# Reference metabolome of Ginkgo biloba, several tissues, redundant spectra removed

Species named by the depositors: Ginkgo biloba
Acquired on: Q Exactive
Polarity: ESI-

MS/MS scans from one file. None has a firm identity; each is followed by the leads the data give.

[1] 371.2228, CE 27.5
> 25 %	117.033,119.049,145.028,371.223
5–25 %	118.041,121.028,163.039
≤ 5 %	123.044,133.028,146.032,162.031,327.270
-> C23H31O4-; most likely C23H32O4 as [M-H]-. No structure assigned.

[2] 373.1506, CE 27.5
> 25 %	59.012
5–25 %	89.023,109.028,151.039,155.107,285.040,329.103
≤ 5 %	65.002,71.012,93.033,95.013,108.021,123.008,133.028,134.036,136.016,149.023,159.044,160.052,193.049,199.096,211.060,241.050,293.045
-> Tentative composition C17H25O9-.

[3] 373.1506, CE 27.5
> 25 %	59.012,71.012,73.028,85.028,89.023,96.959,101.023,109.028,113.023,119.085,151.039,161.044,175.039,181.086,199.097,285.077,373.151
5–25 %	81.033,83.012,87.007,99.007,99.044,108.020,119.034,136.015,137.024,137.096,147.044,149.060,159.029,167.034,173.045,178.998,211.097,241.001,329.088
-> C17H25O9-; most likely C17H26O9 as [M-H]-. No structure assigned.

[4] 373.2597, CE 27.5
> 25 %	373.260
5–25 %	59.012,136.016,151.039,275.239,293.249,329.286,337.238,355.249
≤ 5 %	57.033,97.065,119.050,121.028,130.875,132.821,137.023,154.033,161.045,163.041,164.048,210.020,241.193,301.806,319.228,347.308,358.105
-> C20H37O6-; most likely C20H38O6 as [M-H]-. No structure assigned.

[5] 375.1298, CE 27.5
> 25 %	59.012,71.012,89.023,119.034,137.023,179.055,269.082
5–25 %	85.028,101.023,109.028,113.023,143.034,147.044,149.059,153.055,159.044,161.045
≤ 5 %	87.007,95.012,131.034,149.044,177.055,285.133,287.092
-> C16H23O10-; most likely C16H24O10 as [M-H]-. No structure assigned.

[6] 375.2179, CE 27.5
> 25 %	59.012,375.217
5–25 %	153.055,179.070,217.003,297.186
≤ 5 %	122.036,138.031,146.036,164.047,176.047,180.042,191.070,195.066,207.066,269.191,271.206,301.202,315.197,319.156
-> C22H31O5-; most likely C22H32O5 as [M-H]-. No structure assigned.

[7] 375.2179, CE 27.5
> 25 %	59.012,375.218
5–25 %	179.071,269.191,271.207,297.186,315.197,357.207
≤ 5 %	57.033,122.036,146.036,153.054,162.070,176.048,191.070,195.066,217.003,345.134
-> Ion formula C22H31O5-; adduct and structure open.

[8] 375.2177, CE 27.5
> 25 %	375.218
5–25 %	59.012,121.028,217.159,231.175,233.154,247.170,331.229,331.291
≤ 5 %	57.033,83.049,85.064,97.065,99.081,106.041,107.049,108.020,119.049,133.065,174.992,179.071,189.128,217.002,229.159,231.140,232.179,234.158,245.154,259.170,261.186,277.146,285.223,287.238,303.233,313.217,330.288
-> C22H31O5-; most likely C22H32O5 as [M-H]-. No structure assigned. (p = 0.79).
Peak assignments: 179.071 C10H11O3- loss of C12H20O2 | 189.128 C13H17O- loss of C9H14O4 | 217.159 C15H21O- loss of C7H10O4 | 229.159 C16H21O- loss of C6H10O4 | 231.140 C15H19O2- loss of C7H12O3 | 231.175 C16H23O- loss of C6H8O4 | 233.154 C15H21O2- loss of C7H10O3 | 245.154 C16H21O2- loss of C6H10O3 | 247.170 C16H23O2- loss of C6H8O3 | 259.170 C17H23O2- loss of C5H8O3 | 261.186 C17H25O2- loss of C5H6O3 | 285.223 C20H29O- loss of C2H2O4 | 287.238 C20H31O- loss of C2O4 | 303.233 C20H31O2- loss of C2O3 | 313.217 C21H29O2- loss of CH2O3 | 331.229 C21H31O3- loss of CO2 | 375.218 C22H31O5- (precursor)

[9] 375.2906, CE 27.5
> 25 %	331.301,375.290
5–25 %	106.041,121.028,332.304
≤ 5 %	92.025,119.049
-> [M-H]- of C24H40O3; a weak lead is 2-heptadecyl-6-hydroxybenzoic acid, CCCCCCCCCCCCCCCCCc1cccc(O)c1C(=O)O or something close to it. Likely class: Benzene and substituted derivatives. (p = 0.52).
Peak assignments: 331.301 C23H39O- loss of CO2 | 375.290 C24H39O3- (precursor)
Ranked candidates for C24H40O3 [M-H]-: 2-heptadecyl-6-hydroxybenzoic acid, CCCCCCCCCCCCCCCCCc1cccc(O)c1C(=O)O, p=41% | none of these, p=59%

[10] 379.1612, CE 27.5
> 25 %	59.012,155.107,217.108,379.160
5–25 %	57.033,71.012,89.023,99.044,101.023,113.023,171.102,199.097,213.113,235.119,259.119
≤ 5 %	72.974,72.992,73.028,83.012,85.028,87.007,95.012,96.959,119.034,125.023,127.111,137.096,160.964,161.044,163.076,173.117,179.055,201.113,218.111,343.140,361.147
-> Formula candidates: C17H23N4O6- 0.14. Mass differences fit C6H10O5 to 217.108, C6H12O6 to 199.097.

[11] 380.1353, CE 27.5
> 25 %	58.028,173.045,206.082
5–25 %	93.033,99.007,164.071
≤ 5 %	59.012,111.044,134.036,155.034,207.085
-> Tentative composition C18H22NO8-.

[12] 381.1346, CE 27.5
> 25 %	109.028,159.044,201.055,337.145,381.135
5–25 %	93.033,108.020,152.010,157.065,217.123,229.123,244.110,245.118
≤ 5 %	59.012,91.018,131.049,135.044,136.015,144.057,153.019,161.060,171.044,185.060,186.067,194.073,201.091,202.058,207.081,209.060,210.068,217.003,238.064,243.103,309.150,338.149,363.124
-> C22H21O6-; most likely C22H22O6 as [M-H]-. No structure assigned. (p = 0.74).
Peak assignments: 201.055 C12H9O3- loss of C10H12O3 | 207.081 C15H11O- loss of C7H10O5 | 217.123 C14H17O2- loss of C8H4O4 | 229.123 C15H17O2- loss of C7H4O4 | 243.103 C15H15O3- loss of C7H6O3 | 244.110 C15H16O3-• | 245.118 C15H17O3- loss of C7H4O3 | 337.145 C21H21O4- loss of CO2 | 363.124 C22H19O5- loss of H2O | 381.135 C22H21O6- (precursor)

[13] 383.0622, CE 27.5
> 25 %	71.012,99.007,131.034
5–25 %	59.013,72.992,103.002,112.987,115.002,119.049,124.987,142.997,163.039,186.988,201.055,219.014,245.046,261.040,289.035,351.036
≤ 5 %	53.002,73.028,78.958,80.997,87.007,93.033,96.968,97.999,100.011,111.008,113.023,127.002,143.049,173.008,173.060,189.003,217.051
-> C16H15O11-; most likely C16H16O11 as [M-H]-. No structure assigned.

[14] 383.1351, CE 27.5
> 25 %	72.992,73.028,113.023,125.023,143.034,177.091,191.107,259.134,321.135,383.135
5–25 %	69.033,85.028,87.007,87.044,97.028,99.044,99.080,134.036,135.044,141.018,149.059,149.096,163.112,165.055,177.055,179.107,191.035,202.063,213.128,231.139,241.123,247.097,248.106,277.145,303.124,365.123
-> C18H23O9-; most likely C18H24O9 as [M-H]-. No structure assigned.

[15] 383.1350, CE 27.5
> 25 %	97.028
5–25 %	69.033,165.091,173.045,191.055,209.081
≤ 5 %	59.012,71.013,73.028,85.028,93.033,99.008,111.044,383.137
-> Tentative composition C18H23O9-.

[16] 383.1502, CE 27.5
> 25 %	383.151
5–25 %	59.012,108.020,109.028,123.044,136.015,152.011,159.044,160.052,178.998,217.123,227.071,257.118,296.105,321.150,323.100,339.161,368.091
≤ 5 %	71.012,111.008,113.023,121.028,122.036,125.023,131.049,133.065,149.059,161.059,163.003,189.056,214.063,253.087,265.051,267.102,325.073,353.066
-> Tentative composition C22H23O6-.
